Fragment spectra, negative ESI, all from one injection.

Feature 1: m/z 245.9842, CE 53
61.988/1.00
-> Tentative formulas, best first: C4H9NO7PS- (65% of fragment height). RT 30.3 min.

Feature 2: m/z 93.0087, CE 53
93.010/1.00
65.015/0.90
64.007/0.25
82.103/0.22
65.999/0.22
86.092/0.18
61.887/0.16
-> Precursor loses HCN to 65.999, CO to 65.015. RT 30.3 min.

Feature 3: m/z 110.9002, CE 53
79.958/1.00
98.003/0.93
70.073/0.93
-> Reads as inorganic or metal-containing ion. A better scan would help confirm this. RT 30.6 min.

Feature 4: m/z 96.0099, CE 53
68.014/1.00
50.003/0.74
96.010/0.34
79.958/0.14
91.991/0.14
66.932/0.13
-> Precursor loses CO to 68.014, CH2O2 to 50.003. Fragments with one fitting formula: 68.014 C3H2NO-. RT 30.6 min.

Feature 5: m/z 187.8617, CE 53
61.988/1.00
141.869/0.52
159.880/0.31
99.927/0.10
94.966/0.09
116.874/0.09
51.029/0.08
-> Reads as inorganic or metal-containing ion. RT 30.9 min.

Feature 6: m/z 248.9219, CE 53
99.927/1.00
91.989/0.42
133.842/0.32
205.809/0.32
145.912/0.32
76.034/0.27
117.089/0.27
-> Reads as inorganic or metal-containing ion. RT 30.9 min.

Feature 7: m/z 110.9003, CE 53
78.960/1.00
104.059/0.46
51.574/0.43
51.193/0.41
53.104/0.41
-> Reads as inorganic or metal-containing ion. A better scan would help confirm this. RT 31.1 min.

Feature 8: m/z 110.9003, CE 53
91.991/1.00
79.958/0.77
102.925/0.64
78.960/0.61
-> Reads as inorganic or metal-containing ion. RT 32.0 min.

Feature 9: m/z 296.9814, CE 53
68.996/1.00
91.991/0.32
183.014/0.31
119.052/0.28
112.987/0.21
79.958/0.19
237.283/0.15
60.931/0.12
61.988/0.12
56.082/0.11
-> The ion is C5H4F6NaO6-. Another ion of the same compound would help confirm this. RT 32.3 min.

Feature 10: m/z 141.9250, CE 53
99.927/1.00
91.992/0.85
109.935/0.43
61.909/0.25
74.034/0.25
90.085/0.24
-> Reads as inorganic or metal-containing ion. A better scan would help confirm this. RT 32.3 min.

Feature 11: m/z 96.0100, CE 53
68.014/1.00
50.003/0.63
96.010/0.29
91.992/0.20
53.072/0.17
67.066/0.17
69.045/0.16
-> Precursor loses CO to 68.014, CH2O2 to 50.003. Fragments with one fitting formula: 68.014 C3H2NO-. RT 32.3 min.

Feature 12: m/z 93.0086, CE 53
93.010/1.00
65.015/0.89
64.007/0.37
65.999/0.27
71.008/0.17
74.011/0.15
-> Precursor loses HCN to 65.999, CO to 65.015. The spectrum may be mixed. RT 32.5 min.

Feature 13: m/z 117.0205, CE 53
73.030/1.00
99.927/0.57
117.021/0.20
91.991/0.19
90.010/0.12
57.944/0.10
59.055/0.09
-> Precursor loses HCN to 90.010, CO2 to 73.030. Fragments with one fitting formula: 73.030 C3H5O2-. RT 32.9 min.

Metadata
Source: Mus musculus
Instrument: Thermo Q Exactive Orbitrap
Time: 4 h after injection
Material: duodenum intestinal content
Treatment: vehicle (saline)
Sample metadata: sample source: Intestinal content; chromatography: HILIC; Merck SeQuant ZIC-HILIC (150 x 2.1 mm, 5 µm); treatment group: Vehicle
Data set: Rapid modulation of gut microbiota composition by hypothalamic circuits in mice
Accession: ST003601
